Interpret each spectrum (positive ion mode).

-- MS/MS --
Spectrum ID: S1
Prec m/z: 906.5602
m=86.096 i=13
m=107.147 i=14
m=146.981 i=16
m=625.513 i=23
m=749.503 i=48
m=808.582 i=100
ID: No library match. Formula: undetermined. Mass differences fit H3PO4 to 808.582.

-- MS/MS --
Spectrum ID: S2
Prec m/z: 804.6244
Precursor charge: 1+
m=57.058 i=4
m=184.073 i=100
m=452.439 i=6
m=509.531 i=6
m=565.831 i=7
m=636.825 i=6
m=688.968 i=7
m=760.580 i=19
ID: A weak lead: PC O-40:5, C48H88NO7P, [M+H-H2O]+.
Assigned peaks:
  184.073 C5H15NO4P+

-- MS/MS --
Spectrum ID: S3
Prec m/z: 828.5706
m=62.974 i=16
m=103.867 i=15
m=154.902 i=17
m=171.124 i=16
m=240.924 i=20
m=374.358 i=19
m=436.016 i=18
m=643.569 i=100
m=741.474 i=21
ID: Best ion formula, uncertain: C43H84NNaO10P+. Another ion of the same compound would help confirm this.

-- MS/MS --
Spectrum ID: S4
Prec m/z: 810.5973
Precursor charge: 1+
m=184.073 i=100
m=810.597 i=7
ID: Ion C46H85NO8P+, likely [M+H]+ of C46H84NO8P; structure open. Class: Glycerophospholipids.
Assigned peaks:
  184.073 C5H15NO4P+
  810.597 C46H85NO8P+ precursor

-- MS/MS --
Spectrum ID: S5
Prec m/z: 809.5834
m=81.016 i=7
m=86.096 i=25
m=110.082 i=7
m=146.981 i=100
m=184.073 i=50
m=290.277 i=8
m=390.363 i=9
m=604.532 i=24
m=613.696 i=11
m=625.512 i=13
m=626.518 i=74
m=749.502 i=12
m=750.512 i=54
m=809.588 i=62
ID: A weak lead: PC 36:2, C44H84NO8P, [M+Na]+. What was isolated is the M+1 isotope of that ion.

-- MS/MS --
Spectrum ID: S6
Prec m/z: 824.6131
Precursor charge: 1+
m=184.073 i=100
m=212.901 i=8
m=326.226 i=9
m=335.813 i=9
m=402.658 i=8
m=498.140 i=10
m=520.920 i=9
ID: Best ion formula, uncertain: C47H87NO8P+. Class: Glycerophospholipids.
Assigned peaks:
  184.073 C5H15NO4P+

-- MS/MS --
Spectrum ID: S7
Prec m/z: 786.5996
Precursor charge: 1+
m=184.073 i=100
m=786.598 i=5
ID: The ion is C44H85NO8P+. Class: Glycerophospholipids. This scan alone may not settle the call.
Assigned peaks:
  184.073 C5H15NO4P+
  786.598 C44H85NO8P+ precursor

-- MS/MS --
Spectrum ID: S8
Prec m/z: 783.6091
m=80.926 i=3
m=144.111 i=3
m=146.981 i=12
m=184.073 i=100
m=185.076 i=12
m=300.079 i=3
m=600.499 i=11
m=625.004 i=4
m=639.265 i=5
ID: Best ion formula, uncertain: C45H85NO7P+. What was isolated is the M+1 isotope of that ion.

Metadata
Organism or sample type: Homo sapiens
Instrument: Thermo Q Exactive Orbitrap
Sample: genotype: empty vector control; strain: CWR22res; extract: butanol-methanol 1:1; material: prostate cancer cells; condition: CWR22res_EV; chromatography: Reversed phase; Acquity CSH C18 (100 x 2.1mm, 1.7um)
Data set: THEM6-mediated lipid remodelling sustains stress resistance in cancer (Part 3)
